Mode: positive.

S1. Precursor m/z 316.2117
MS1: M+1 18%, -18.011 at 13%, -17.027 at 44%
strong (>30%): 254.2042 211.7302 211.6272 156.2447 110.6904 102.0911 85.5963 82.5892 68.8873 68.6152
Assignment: Tentative composition C16H30NO5+. Some main peaks are unassigned, so the spectrum may be mixed. Eluted at 9.4 min. Collision energy 30.

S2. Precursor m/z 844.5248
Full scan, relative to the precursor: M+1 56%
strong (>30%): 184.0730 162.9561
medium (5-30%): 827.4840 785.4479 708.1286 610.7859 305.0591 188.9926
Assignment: Tentatively the lipid PC 38:6 (C46H80NO8P, [M+K]+). Another ion of the same compound would help confirm this. Eluted at 9.4 min. Collision energy 30.

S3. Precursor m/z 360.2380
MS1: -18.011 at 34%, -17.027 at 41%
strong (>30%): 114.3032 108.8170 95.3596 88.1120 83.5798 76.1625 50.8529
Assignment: Tentative composition C18H34NO6+. Another ion of the same compound would help confirm this. Some main peaks are unassigned, so the spectrum may be mixed. Eluted at 9.4 min. Collision energy 30.

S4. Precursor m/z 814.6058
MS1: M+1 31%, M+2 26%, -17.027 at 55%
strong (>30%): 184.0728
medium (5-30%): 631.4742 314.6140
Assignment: Tentative composition C44H85N3O8P+. Another ion of the same compound would help confirm this. Eluted at 9.4 min. Collision energy 30.

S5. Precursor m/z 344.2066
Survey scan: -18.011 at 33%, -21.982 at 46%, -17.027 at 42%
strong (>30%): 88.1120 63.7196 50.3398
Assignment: Tentative composition C17H30NO6+. Another ion of the same compound would help confirm this. Some main peaks are unassigned, so the spectrum may be mixed. Eluted at 9.4 min. Collision energy 30.

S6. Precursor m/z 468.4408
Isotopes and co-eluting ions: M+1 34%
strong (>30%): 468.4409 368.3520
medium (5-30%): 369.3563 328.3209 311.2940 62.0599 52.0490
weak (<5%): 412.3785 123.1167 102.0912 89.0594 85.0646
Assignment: [M+H]+ of C29H57NO3; a weak lead is CCCCCCCCCCCCCCCCCC(=O)OCCN1C(C)(C)CC(O)CC1(C)C or something close to it. Eluted at 9.4 min. Collision energy 30.
Structure candidates for C29H57NO3 [M+H]+, most likely first: CCCCCCCCCCCCCCCCCC(=O)OCCN1C(C)(C)CC(O)CC1(C)C 70% | something else 30%

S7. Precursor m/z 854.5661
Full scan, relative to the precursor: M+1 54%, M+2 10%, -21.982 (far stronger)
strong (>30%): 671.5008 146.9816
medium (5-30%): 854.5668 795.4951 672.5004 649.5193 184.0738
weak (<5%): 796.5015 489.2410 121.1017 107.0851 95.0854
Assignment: Ion C48H82NNaO8P+, likely [M+Na]+ of C48H82NO8P; structure open. Eluted at 9.4 min. Collision energy 30.

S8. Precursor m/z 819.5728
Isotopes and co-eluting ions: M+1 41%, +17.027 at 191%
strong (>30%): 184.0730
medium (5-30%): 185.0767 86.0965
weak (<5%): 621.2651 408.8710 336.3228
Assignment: Ion C47H81NO8P+, likely [M+H]+ of C47H80NO8P; structure open. Likely class: Glycerophospholipids. What was isolated is the M+1 isotope of that ion. Eluted at 9.4 min. Collision energy 30.

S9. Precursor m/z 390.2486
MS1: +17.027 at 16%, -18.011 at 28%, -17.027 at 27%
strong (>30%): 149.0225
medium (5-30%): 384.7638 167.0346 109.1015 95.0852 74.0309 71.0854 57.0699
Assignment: Fragments with one fitting formula: 95.0852 C7H11+, 71.0854 C5H11+, 57.0699 C4H9+. No formula scored well. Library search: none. Eluted at 9.4 min. Collision energy 30.

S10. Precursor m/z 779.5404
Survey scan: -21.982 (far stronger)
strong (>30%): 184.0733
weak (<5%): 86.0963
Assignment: Tentative composition C42H78NNaO8P+. What was isolated is the M+1 isotope of that ion. Eluted at 9.4 min. Collision energy 30.

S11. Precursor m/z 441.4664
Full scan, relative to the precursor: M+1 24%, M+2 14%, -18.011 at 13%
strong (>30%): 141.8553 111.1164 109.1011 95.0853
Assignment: Tentative composition C29H61O2+. Eluted at 9.4 min. Collision energy 30.
Structure candidates for C29H60O2 [M+H]+, most likely first: Erythro-6,8-nonacosanediol, CCCCCCCCCCCCCCCCCCCCCC(O)CC(O)CCCCC 9% | nonacosane-1,10-diol, CCCCCCCCCCCCCCCCCCCC(O)CCCCCCCCCO 5% | 8,10-Nonacosanediol, CCCCCCCCCCCCCCCCCCCC(O)CC(O)CCCCCCC 4% | something else 82%

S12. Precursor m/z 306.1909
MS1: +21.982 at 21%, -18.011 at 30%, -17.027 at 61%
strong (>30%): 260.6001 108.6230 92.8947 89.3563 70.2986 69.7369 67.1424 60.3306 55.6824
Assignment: Tentative composition C14H28NO6+. This scan alone may not settle the call. Some main peaks are unassigned, so the spectrum may be mixed. Eluted at 9.4 min. Collision energy 30.

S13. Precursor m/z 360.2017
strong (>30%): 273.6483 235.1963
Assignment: Tentative composition C17H30NO7+. This scan alone may not settle the call. Some main peaks are unassigned, so the spectrum may be mixed. The spectrum may be mixed. Eluted at 9.4 min. Collision energy 30.

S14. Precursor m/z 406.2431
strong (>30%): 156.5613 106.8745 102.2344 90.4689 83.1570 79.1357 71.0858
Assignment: Tentative composition C19H36NO8+. This scan alone may not settle the call. Some main peaks are unassigned, so the spectrum may be mixed. The spectrum may be mixed. Eluted at 9.4 min. Collision energy 30.

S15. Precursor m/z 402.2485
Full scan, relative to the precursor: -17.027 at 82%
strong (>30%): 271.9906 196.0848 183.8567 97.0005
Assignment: Tentative composition C20H36NO7+. Another ion of the same compound would help confirm this. Some main peaks are unassigned, so the spectrum may be mixed. Eluted at 9.4 min. Collision energy 30.

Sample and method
Sample origin: Caenorhabditis elegans
Instrument: Thermo Orbitrap ID-X Tribrid
Method: positive mode lipidomics, C18
Time: day 1 adult
Genotype: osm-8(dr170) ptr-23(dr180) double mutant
Medium: NGM plates with OP50, 51 mM NaCl
Material: whole worms (day 1 adults)
Run details: sample source: C.Elegans tissue
Study: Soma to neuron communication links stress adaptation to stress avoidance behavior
